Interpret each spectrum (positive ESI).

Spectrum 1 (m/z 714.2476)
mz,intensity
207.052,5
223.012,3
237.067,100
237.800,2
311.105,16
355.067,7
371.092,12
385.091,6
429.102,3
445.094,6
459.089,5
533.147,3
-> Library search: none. Candidate ion formulas, none certain: C30H46NNaO15P+ (score 0.19, explains 93%). Retention 21.2 min.

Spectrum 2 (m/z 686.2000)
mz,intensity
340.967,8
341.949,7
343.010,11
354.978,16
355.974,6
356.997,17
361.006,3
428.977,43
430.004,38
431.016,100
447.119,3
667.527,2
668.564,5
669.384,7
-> Reads as siloxane background ion. A better scan would help confirm this. Retention 21.6 min.

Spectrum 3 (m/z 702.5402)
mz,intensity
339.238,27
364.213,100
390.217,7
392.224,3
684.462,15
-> Composition C39H77NO7P+; not identified further. A better scan would help confirm this. Retention 21.7 min.

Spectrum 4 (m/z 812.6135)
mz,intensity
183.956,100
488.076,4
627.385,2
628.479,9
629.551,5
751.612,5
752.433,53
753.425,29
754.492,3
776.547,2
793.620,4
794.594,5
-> Ion formula probably C46H87NO8P+. A better scan would help confirm this. Retention 21.9 min.

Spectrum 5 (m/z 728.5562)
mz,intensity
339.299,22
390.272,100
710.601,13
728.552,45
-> Composition C41H79NO7P+; not identified further. A better scan would help confirm this. Retention 21.9 min.

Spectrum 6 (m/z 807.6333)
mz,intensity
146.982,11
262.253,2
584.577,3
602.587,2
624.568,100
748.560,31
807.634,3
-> Assigned ions: 748.560 C42H80NNaO6P+, 146.982 C2H5NaO4P+. A weak lead: SM 40:2;O2, C45H89N2O6P, [M+Na]+. Retention 22.3 min.

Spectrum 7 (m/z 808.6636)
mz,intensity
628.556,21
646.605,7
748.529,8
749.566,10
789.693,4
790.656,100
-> A weak lead: HexCer 42:2;O3, C48H91NO9, [M+H-H2O]+. Retention 22.5 min.

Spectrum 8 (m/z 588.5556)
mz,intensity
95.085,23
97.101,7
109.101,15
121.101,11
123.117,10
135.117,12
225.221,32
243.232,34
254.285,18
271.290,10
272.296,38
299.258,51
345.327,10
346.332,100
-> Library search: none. No formula scored well. Small ions: 135.117 C10H15+, 109.101 C8H13+, 95.085 C7H11+. Retention 22.7 min.

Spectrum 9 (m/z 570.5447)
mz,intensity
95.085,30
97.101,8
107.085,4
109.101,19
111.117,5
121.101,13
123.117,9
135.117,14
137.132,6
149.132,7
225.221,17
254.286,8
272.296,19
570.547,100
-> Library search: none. No formula scored well. Small ions: 135.117 C10H15+, 109.101 C8H13+, 95.085 C7H11+. Retention 22.8 min.

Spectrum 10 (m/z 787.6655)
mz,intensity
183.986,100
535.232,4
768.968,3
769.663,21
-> Ion formula probably C45H92N2O6P+. Retention 23.4 min.

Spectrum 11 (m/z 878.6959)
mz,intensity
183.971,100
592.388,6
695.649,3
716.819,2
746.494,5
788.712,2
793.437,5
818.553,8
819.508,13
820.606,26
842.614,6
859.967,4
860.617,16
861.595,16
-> Ion formula probably C52H97NO7P+. A better scan would help confirm this. Some main peaks are unassigned, so the spectrum may be mixed. Retention 23.9 min.

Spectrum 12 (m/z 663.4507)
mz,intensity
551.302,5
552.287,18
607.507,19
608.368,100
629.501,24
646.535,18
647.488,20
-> Composition C42H64O4P+; not identified further. A better scan would help confirm this. Some main peaks are unassigned, so the spectrum may be mixed. Retention 24.0 min.

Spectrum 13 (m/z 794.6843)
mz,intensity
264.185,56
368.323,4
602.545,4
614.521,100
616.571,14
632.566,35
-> Composition C48H92NO7+; not identified further. A better scan would help confirm this. Retention 24.4 min.

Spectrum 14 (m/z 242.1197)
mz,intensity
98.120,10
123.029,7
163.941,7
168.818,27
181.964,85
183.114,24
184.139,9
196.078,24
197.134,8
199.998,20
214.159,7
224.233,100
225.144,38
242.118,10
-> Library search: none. No formula scored well. Losses from the precursor: C2H6O to 196.078. Retention 27.4 min.

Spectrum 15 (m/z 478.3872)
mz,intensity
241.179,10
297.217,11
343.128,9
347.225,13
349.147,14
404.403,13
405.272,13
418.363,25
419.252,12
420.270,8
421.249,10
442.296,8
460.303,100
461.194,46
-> Ion formula probably C29H52NO4+. Some main peaks are unassigned, so the spectrum may be mixed. Retention 27.9 min.

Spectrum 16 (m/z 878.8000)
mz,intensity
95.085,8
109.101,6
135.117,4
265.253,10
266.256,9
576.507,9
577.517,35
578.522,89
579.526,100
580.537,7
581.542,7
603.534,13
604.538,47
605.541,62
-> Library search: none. No formula scored well. Small ions: 109.101 C8H13+, 95.085 C7H11+. Retention 28.1 min.

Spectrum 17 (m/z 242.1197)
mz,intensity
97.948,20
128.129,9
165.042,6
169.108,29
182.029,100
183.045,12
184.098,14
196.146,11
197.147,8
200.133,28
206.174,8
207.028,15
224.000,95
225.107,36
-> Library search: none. No formula scored well. Losses from the precursor: C3H9N to 183.045. Small ions: 169.108 C7H13N4O+. Retention 29.7 min.

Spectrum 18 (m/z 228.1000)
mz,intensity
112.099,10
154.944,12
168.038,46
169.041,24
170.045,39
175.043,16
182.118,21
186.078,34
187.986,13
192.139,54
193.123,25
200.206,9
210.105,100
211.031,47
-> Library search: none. No formula scored well. Retention 31.0 min.

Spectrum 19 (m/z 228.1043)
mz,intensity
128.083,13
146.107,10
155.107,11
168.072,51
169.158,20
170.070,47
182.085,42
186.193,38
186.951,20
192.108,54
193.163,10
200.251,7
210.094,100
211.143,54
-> Main product ions: 210.094 C11H16NOS+, 155.107 C9H15O2+. Ion formula probably C11H18NO2S+. Some main peaks are unassigned, so the spectrum may be mixed. Retention 31.4 min.

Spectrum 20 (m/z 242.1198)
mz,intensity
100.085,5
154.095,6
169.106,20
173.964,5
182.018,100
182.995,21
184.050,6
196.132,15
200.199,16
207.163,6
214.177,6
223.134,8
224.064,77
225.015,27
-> Ion formula probably C12H20NO2S+. A better scan would help confirm this. Some main peaks are unassigned, so the spectrum may be mixed. Retention 32.2 min.

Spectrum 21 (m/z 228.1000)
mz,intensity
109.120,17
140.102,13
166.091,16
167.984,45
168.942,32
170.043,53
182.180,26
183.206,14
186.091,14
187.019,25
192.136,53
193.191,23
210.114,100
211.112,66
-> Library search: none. No formula scored well. Losses from the precursor: C2H2O to 186.091. Retention 33.8 min.

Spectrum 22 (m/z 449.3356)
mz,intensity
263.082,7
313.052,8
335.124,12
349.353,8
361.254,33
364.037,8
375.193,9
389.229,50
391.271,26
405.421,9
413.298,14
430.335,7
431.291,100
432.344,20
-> Ion formula probably C26H45N2O4+. A better scan would help confirm this. Some main peaks are unassigned, so the spectrum may be mixed. Retention 34.0 min.

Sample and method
Acquired on: LTQ Velos ETD
Study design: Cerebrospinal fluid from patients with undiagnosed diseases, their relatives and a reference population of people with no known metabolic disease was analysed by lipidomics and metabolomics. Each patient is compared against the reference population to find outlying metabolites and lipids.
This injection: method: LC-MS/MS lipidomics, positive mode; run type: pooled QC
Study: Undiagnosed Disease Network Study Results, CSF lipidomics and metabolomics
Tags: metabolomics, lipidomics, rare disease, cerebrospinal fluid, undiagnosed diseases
